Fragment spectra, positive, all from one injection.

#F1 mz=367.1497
332.1150 : 0.254, 276.1272 : 0.139, 229.0973 : 0.260 "C13H13N2O2+", 188.0707 : 1.000 "C11H10NO2+", 183.0891 : 0.118 "C9H13NO3+•", 156.0801 : 0.301 "C11H10N+", 155.0339 : 0.245 "C7H7O4+", 147.0644 : 0.151, 146.0598 : 0.688 "C9H8NO+", 144.0801 : 0.247 "C10H10N+", 137.0237 : 0.761 "C7H5O3+", 132.0808 : 0.148 "C9H10N+", 130.0660 : 0.223 "C9H8N+", 118.0651 : 0.183 "C8H8N+"
-> [M+H]+ of C17H22N2O7; best candidate, uncertain: 1-beta-D-Glucopyranosyl-L-tryptophan, NC(Cc1cn(C2OC(CO)C(O)C(O)C2O)c2ccccc12)C(=O)O. Likely class: Nucleoside and nucleotide analogues. (p = 0.69). RT 51 s.
Possible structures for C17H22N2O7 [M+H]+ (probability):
1-beta-D-Glucopyranosyl-L-tryptophan, NC(Cc1cn(C2OC(CO)C(O)C(O)C2O)c2ccccc12)C(=O)O: 0.69
Tryptophan 2-C-mannoside, NC(Cc1c(C2OC(CO)C(O)C(O)C2O)[nH]c2ccccc12)C(=O)O: 0.09
not listed: 0.22

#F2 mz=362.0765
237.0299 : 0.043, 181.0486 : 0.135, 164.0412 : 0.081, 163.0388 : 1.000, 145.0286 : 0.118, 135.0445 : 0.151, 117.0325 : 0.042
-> Tentative formulas, best first: C17H14F2N3O2S+ (100% of fragment height). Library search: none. RT 68 s.

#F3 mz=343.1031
181.0495 : 0.181 "C9H9O4+", 165.0517 : 0.027, 164.0435 : 0.088, 163.0388 : 1.000 "C9H7O3+", 147.0440 : 0.123 "C9H7O2+", 145.0292 : 0.116 "C9H5O2+", 135.0446 : 0.147 "C8H7O2+", 117.0345 : 0.043
-> [M+H]+ of C15H18O9; a weak lead is Caffeic acid hexoside, O=C(C=Cc1ccc(O)c(O)c1)OC1OC(CO)C(O)C(O)C1O or something close to it. (p = 0.60). RT 69 s.
Possible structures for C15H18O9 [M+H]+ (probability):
Caffeic acid hexoside, O=C(C=Cc1ccc(O)c(O)c1)OC1OC(CO)C(O)C(O)C1O: 0.60
Caffeic acid 3-glucoside, O=C(O)C=Cc1ccc(O)c(OC2OC(CO)C(O)C(O)C2O)c1: 0.04
not listed: 0.36

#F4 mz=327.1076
166.0558 : 0.028, 165.0541 : 0.151 "C9H9O3+", 164.0443 : 0.044, 163.0387 : 0.556 "C9H7O3+", 148.0479 : 0.047, 147.0441 : 1.000 "C9H7O2+", 145.0287 : 0.135 "C9H5O2+", 135.0429 : 0.108, 127.0384 : 0.033, 119.0476 : 0.124
-> Likely Coumaroyl Hexoside, O=C(C=Cc1ccc(O)cc1)OC1OC(CO)C(O)C(O)C1O or a close isomer (C15H18O8, [M+H]+). (p = 0.76). RT 71 s.
Possible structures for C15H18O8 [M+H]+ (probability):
Coumaroyl Hexoside, O=C(C=Cc1ccc(O)cc1)OC1OC(CO)C(O)C(O)C1O: 0.28
O=C(O)C=Cc1ccc(OC2OC(CO)C(O)C(O)C2O)cc1: 0.07
O=C(C=Cc1ccccc1O)OC1OC(CO)C(O)C(O)C1O: 0.04
O=C(C=Cc1ccc(O)cc1)OCC1OC(O)C(O)C(O)C1O: 0.03
O=c1ccc2c(o1)CC(OC1OC(CO)C(O)C(O)C1O)C=C2: 0.03
not listed: 0.55

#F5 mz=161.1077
155.0607 : 0.073, 145.0840 : 0.109, 144.0808 : 1.000 "C10H10N+", 143.0727 : 0.447 "C10H9N+•", 142.0656 : 0.032, 128.0520 : 0.022, 127.0546 : 0.029, 118.0678 : 0.028, 117.0681 : 0.229, 116.0542 : 0.033, 115.0543 : 0.172 "C9H7+", 103.0541 : 0.047 "C8H7+", 91.0543 : 0.054 "C7H7+"
-> [M+H]+ of C10H12N2, probably Tryptamine, NCCc1c[nH]c2ccccc12. Likely class: Indoles and derivatives. (p = 0.83). RT 73 s.
Possible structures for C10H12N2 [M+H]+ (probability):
Tryptamine, NCCc1c[nH]c2ccccc12: 0.83
not listed: 0.17

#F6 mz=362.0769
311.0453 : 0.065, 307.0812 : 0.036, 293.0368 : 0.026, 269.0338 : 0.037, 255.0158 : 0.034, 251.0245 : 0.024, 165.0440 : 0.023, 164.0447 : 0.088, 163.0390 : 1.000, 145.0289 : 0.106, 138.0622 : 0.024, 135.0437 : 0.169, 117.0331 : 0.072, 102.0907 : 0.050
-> Fragments with one fitting formula: 117.0331 C8H5O+. Tentative formulas, best first: C19H12N3O5+ (64% of fragment height). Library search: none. RT 78 s.

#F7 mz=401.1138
305.1342 : 0.040, 304.1382 : 0.102, 303.1365 : 1.000 "C13H23N2O4S+", 285.1278 : 0.054 "C11H26O4PS+", 261.1284 : 0.084, 201.0703 : 0.102, 184.0967 : 0.188 "C9H14NO3+", 183.0418 : 0.047 "C5H12O5P+", 175.0540 : 0.135 "C6H11N2O2S+", 174.0589 : 0.086 "C7H12NO2S+", 159.0585 : 0.525 "C6H11N2OS+", 142.0852 : 0.257, 132.0473 : 0.124 "C5H10NOS+", 124.0753 : 0.041 "C7H10NO+"
-> [M+H]+ of C13H25N2O8PS; best candidate, uncertain: S-acetylphosphopantotheine, CC(=O)SCCNC(=O)CCNC(=O)C(O)C(C)(C)COP(=O)(O)O. Likely class: Carboxylic acids and derivatives. (p = 0.69). RT 82 s.
Possible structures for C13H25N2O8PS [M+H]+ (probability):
S-acetylphosphopantotheine, CC(=O)SCCNC(=O)CCNC(=O)C(O)C(C)(C)COP(=O)(O)O: 0.69
not listed: 0.31

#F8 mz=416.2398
255.1880 : 0.125, 254.1861 : 0.806 "C13H24N3O2+", 237.1801 : 0.191, 236.1764 : 1.000 "C13H22N3O+", 218.1662 : 0.129, 113.0909 : 0.049, 112.0875 : 0.537 "C5H10N3+", 95.0609 : 0.341 "C5H7N2+", 85.0330 : 0.051
-> Ion C19H34N3O7+, likely [M+H]+ of C19H33N3O7; structure open. (p = 0.81). RT 88 s.

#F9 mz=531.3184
531.3182 : 0.688 "C28H43N4O6+ (precursor)", 514.2925 : 0.024, 367.2684 : 0.041, 310.2158 : 0.031, 294.1893 : 0.166, 293.1865 : 0.869 "C16H25N2O3+", 223.1148 : 0.146, 222.1130 : 1.000 "C12H16NO3+", 221.1283 : 0.027, 177.0549 : 0.273 "C10H9O3+", 165.0546 : 0.082 "C9H9O3+", 163.0393 : 0.026, 145.0295 : 0.068, 123.0443 : 0.094 "C7H7O2+"
-> [M+H]+ of C28H42N4O6, probably Kukoamine A, O=C(CCc1ccc(O)c(O)c1)NCCCNCCCCNCCCNC(=O)CCc1ccc(O)c(O)c1. (p = 0.82). RT 102 s.
Possible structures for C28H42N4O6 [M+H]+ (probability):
Kukoamine A, O=C(CCc1ccc(O)c(O)c1)NCCCNCCCCNCCCNC(=O)CCc1ccc(O)c(O)c1: 0.82
Kukoamine B, NCCCN(CCCCNCCCNC(=O)CCc1ccc(O)c(O)c1)C(=O)CCc1ccc(O)c(O)c1: 0.14
not listed: 0.04

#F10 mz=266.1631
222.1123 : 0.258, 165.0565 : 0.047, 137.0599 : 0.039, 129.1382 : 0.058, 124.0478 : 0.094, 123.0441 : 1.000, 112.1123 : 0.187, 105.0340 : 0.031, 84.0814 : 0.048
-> Fragments with one fitting formula: 112.1123 C7H14N+. Formula: undetermined. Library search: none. RT 103 s.

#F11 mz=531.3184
531.3190 : 0.728 "C28H43N4O6+ (precursor)", 514.2985 : 0.027, 513.3130 : 0.022, 294.1898 : 0.145, 293.1863 : 0.891 "C16H25N2O3+", 223.1166 : 0.160, 222.1126 : 1.000 "C12H16NO3+", 178.0615 : 0.024, 177.0547 : 0.142 "C10H9O3+", 165.0557 : 0.070, 163.0400 : 0.039, 145.0288 : 0.024, 129.1396 : 0.039, 123.0445 : 0.042 "C7H7O2+"
-> [M+H]+ of C28H42N4O6, probably Kukoamine A, O=C(CCc1ccc(O)c(O)c1)NCCCNCCCCNCCCNC(=O)CCc1ccc(O)c(O)c1. (p = 0.82). RT 104 s.
Possible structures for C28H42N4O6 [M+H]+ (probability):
Kukoamine A, O=C(CCc1ccc(O)c(O)c1)NCCCNCCCCNCCCNC(=O)CCc1ccc(O)c(O)c1: 0.82
Kukoamine B, NCCCN(CCCCNCCCNC(=O)CCc1ccc(O)c(O)c1)C(=O)CCc1ccc(O)c(O)c1: 0.14
not listed: 0.04

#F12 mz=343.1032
181.0503 : 0.038, 164.0425 : 0.070, 163.0390 : 1.000 "C9H7O3+", 145.0285 : 0.121 "C9H5O2+", 135.0441 : 0.175 "C8H7O2+", 117.0341 : 0.039
-> [M+H]+ of C15H18O9; a weak lead is Caffeic acid hexoside, O=C(C=Cc1ccc(O)c(O)c1)OC1OC(CO)C(O)C(O)C1O or something close to it. (p = 0.60). RT 105 s.
Possible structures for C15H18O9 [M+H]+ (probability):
Caffeic acid hexoside, O=C(C=Cc1ccc(O)c(O)c1)OC1OC(CO)C(O)C(O)C1O: 0.60
Caffeic acid 3-glucoside, O=C(O)C=Cc1ccc(O)c(OC2OC(CO)C(O)C(O)C2O)c1: 0.04
not listed: 0.36

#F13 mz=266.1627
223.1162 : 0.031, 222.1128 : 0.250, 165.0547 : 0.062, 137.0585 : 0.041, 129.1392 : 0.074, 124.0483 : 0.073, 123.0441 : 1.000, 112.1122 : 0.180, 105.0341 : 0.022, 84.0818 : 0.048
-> Fragments with one fitting formula: 112.1122 C7H14N+. Formula: undetermined. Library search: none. RT 106 s.

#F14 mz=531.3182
531.3188 : 0.556 "C28H43N4O6+ (precursor)", 362.0780 : 0.031, 339.0403 : 0.033, 311.0429 : 0.061, 294.1894 : 0.159, 293.1866 : 0.742 "C16H25N2O3+", 223.1158 : 0.171, 222.1122 : 1.000 "C12H16NO3+", 165.0540 : 0.052 "C9H9O3+", 163.0394 : 0.191 "C9H7O3+", 145.0283 : 0.032, 129.1383 : 0.030, 123.0443 : 0.030, 112.1130 : 0.035
-> [M+H]+ of C28H42N4O6, probably Kukoamine A, O=C(CCc1ccc(O)c(O)c1)NCCCNCCCCNCCCNC(=O)CCc1ccc(O)c(O)c1. (p = 0.81). RT 108 s.
Possible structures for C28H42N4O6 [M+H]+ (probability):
Kukoamine A, O=C(CCc1ccc(O)c(O)c1)NCCCNCCCCNCCCNC(=O)CCc1ccc(O)c(O)c1: 0.81
Kukoamine B, NCCCN(CCCCNCCCNC(=O)CCc1ccc(O)c(O)c1)C(=O)CCc1ccc(O)c(O)c1: 0.14
not listed: 0.05

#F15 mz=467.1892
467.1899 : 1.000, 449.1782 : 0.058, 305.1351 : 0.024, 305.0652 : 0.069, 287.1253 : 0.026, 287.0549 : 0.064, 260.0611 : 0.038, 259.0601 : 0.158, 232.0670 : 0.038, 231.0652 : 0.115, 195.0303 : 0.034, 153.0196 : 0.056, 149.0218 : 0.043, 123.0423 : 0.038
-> Tentative composition C21H32NaO10+. A better scan would help confirm this. RT 110 s.

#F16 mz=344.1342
165.0549 : 0.153 "C9H9O3+", 164.0423 : 0.070, 163.0394 : 0.341 "C9H7O3+", 148.0477 : 0.079, 147.0440 : 1.000 "C9H7O2+", 145.0288 : 0.045 "C9H5O2+", 135.0437 : 0.084 "C8H7O2+", 119.0494 : 0.104 "C8H7O+", 117.0339 : 0.021, 85.0294 : 0.043 "C4H5O2+"
-> [M+NH4]+ of C15H18O8; a weak lead is Coumaroyl Hexoside, O=C(C=Cc1ccc(O)cc1)OC1OC(CO)C(O)C(O)C1O or something close to it. Likely class: Cinnamic acids and derivatives. (p = 0.56). RT 111 s.
Possible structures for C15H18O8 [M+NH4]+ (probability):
Coumaroyl Hexoside, O=C(C=Cc1ccc(O)cc1)OC1OC(CO)C(O)C(O)C1O: 0.56
O=C(C=Cc1ccccc1O)OC1OC(CO)C(O)C(O)C1O: 0.05
O=C(C=Cc1ccc(O)cc1)OCC1OC(O)C(O)C(O)C1O: 0.04
O=C(O)C=Cc1ccc(OC2OC(CO)C(O)C(O)C2O)cc1: 0.04
not listed: 0.31

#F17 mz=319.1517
319.1517 : 0.090 "C14H19N6O3+ (precursor)", 302.1264 : 0.261, 284.1155 : 0.196, 278.1335 : 0.129, 277.1303 : 1.000 "C13H17N4O3+", 260.1216 : 0.075, 259.1184 : 0.343 "C13H15N4O2+", 233.1412 : 0.113, 231.0749 : 0.303 "C10H9N5O2+•", 203.0816 : 0.047 "C11H11N2O2+", 171.0996 : 0.093, 151.0619 : 0.038, 150.0552 : 0.085 "C8H8NO2+", 132.0462 : 0.071
-> Tentative composition C14H19N6O3+. (p = 0.77). RT 120 s.

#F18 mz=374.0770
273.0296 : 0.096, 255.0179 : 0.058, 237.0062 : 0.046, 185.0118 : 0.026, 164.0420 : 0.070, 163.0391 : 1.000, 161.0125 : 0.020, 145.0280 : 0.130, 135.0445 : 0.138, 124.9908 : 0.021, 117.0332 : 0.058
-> Fragments with one fitting formula: 117.0332 C8H5O+. Formula: undetermined. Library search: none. RT 128 s.

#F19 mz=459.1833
459.1840 : 0.182 "C19H32NaO11+ (precursor)", 457.1688 : 0.043, 415.1933 : 0.058 "C18H32NaO9+", 327.0900 : 0.316 "C9H20NaO11+", 289.0541 : 0.144 "C9H14NaO9+", 287.0357 : 0.198, 243.0455 : 0.074, 213.0724 : 0.055, 209.0332 : 0.079, 208.0286 : 1.000, 183.0520 : 0.109, 182.0499 : 0.860, 154.0487 : 0.050, 152.0558 : 0.034
-> Tentative composition C19H32NaO11+. A better scan would help confirm this. (p = 0.73). RT 196 s.

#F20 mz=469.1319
469.1317 : 1.000 "C19H26NaO12+ (precursor)", 437.1064 : 0.017 "C18H22NaO11+", 337.0901 : 0.049 "C14H18NaO8+", 318.0883 : 0.044, 317.0847 : 0.295 "C11H18NaO9+", 229.0684 : 0.025 "C8H14NaO6+", 219.0170 : 0.014, 189.0051 : 0.008, 185.0434 : 0.012, 177.0072 : 0.008, 175.0387 : 0.031 "C10H7O3+", 158.9955 : 0.010, 147.0459 : 0.006
-> Likely Gaultherin, COC(=O)c1ccccc1OC1OC(COC2OCC(O)C(O)C2O)C(O)C(O)C1O or a close isomer (C19H26O12, [M+Na]+). Likely class: Organooxygen compounds. (p = 0.89). RT 200 s.
Possible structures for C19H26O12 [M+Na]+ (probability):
Gaultherin, COC(=O)c1ccccc1OC1OC(COC2OCC(O)C(O)C2O)C(O)C(O)C1O: 0.40
not listed: 0.60

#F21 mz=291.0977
245.0920 : 0.149 "C13H13N2O3+", 227.0817 : 0.264 "C13H11N2O2+", 200.0714 : 0.115 "C12H10NO2+", 188.0712 : 0.318 "C11H10NO2+", 185.0712 : 0.595 "C11H9N2O+", 184.0751 : 0.112 "C12H10NO+", 170.0598 : 0.416 "C11H8NO+", 160.0935 : 0.110, 159.0916 : 1.000 "C10H11N2+", 158.0835 : 0.119 "C10H10N2+•", 146.0601 : 0.271 "C9H8NO+", 142.0649 : 0.188 "C10H8N+", 132.0807 : 0.364 "C9H10N+", 130.0652 : 0.718 "C9H8N+"
-> [M+H]+ of C14H14N2O5; best candidate, uncertain: Malonyltryptophan, O=C(O)CC(=O)NC(Cc1c[nH]c2ccccc12)C(=O)O. (p = 0.67). RT 212 s.
Possible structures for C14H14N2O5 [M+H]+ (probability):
Malonyltryptophan, O=C(O)CC(=O)NC(Cc1c[nH]c2ccccc12)C(=O)O: 0.67
not listed: 0.33

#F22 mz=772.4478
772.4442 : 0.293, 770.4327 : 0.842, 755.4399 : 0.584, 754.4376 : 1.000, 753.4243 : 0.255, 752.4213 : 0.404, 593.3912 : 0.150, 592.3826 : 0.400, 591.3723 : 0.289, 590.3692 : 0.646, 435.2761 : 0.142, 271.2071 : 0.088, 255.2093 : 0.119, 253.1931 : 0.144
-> Tentative composition C39H66NO14+. RT 215 s.

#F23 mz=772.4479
772.4471 : 0.479 "C39H66NO14+ (precursor)", 770.4335 : 0.093, 755.4409 : 0.127, 754.4411 : 0.293, 610.3880 : 0.063, 593.3808 : 0.137, 592.3816 : 0.438, 590.3718 : 0.058, 435.2730 : 0.172, 304.0572 : 0.209 "C15H12O7+•", 303.0500 : 1.000 "C15H11O7+", 255.2090 : 0.219, 145.0489 : 0.054 "C6H9O4+", 129.0555 : 0.052 "C6H9O3+"
-> Tentative composition C39H66NO14+. A better scan would help confirm this. (p = 0.83). RT 219 s.

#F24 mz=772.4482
772.4485 : 0.601 "C39H66NO14+ (precursor)", 756.4460 : 0.143, 755.4400 : 0.553, 754.4361 : 1.000 "C39H64NO13+", 611.3948 : 0.028, 610.3980 : 0.069, 594.3907 : 0.044, 593.3847 : 0.193, 592.3838 : 0.518 "C33H54NO8+", 575.3624 : 0.032, 545.3453 : 0.023, 436.2766 : 0.037, 435.2730 : 0.083 "C25H39O6+", 255.2103 : 0.072 "C19H27+"
-> Ion C39H66NO14+, likely [M+H]+ of C39H65NO14; structure open. (p = 0.84). RT 226 s.

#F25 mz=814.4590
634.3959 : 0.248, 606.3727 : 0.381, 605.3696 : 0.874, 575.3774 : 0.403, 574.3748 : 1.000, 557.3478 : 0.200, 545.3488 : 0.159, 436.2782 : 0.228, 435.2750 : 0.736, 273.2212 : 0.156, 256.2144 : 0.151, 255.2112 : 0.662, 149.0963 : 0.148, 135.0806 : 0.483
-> Losses from the precursor: C6H12O6 to 634.3959. Fragments with one fitting formula: 149.0963 C10H13O+, 135.0806 C9H11O+. Formula: undetermined. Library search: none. RT 227 s.

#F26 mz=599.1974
461.1267 : 0.297, 431.1288 : 0.502, 419.1139 : 0.467 "C24H19O7+", 407.1127 : 0.492, 395.1131 : 0.711, 383.1134 : 0.488, 365.1028 : 0.395, 353.1027 : 0.569, 341.1018 : 0.457 "C19H17O6+", 329.1013 : 0.382 "C18H17O6+", 301.0709 : 0.282 "C16H13O6+", 259.0600 : 0.333 "C14H11O5+", 235.0600 : 0.292 "C12H11O5+", 107.0495 : 1.000 "C7H7O+ hydroxybenzyl"
-> [M+H]+ of C27H34O15, probably Phloretin + C-Hex, C-Hex, O=C(CCc1ccc(O)cc1)c1c(O)c(C2OC(CO)C(O)C(O)C2O)c(O)c(C2OC(CO)C(O)C(O)C2O)c1O. (p = 0.76). RT 228 s.
Possible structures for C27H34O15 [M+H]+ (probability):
Phloretin + C-Hex, C-Hex, O=C(CCc1ccc(O)cc1)c1c(O)c(C2OC(CO)C(O)C(O)C2O)c(O)c(C2OC(CO)C(O)C(O)C2O)c1O: 0.76
O=C(CCc1cc(C2OC(CO)C(O)C(O)C2O)c(O)c(C2OC(CO)C(O)C(O)C2O)c1)c1c(O)cc(O)cc1O: 0.04
not listed: 0.20

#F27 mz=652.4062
472.3412 : 0.161 "C29H46NO4+", 444.3194 : 0.242, 443.3170 : 0.704 "C28H43O4+", 413.3247 : 0.232, 412.3216 : 0.755 "C27H42NO2+", 395.2933 : 0.157, 383.2943 : 0.166 "C26H39O2+", 274.2265 : 0.217, 273.2205 : 1.000 "C19H29O+", 255.2113 : 0.164 "C19H27+", 161.1331 : 0.111 "C12H17+", 149.0964 : 0.130 "C10H13O+", 147.0803 : 0.111 "C10H11O+", 135.0809 : 0.303 "C9H11O+"
-> Tentative composition C35H58NO10+. (p = 0.59). RT 228 s.

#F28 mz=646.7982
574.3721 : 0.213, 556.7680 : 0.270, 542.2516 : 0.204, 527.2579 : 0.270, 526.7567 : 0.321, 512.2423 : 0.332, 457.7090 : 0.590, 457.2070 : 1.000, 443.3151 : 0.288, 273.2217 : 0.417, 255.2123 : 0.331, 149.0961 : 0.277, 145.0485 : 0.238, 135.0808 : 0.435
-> Fragments with one fitting formula: 149.0961 C10H13O+, 135.0808 C9H11O+. Formula: undetermined. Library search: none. RT 228 s.

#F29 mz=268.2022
268.2011 : 0.075 "C14H26N3O2+ (precursor)", 251.1973 : 0.075, 250.1918 : 0.716 "C14H24N3O+", 142.0975 : 0.676 "C6H12N3O+", 126.0730 : 0.061, 125.0704 : 0.832 "C6H9N2O+", 124.0869 : 1.000 "C6H10N3+", 108.0610 : 0.029, 107.0609 : 0.469 "C6H7N2+", 96.0641 : 0.033, 95.0610 : 0.317 "C5H7N2+", 82.0472 : 0.031, 81.0460 : 0.618
-> [M+H]+ of C14H25N3O2; best candidate, uncertain: CCCCCCCC(=O)NC(CO)Cc1cnc[nH]1. (p = 0.64). RT 231 s.
Possible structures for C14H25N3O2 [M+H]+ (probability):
CCCCCCCC(=O)NC(CO)Cc1cnc[nH]1: 0.64
not listed: 0.36

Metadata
Source given for the study: food metagenome
MS platform: maXis
Method: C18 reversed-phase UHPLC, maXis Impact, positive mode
Material: tomato
Extract: ethanol
Project: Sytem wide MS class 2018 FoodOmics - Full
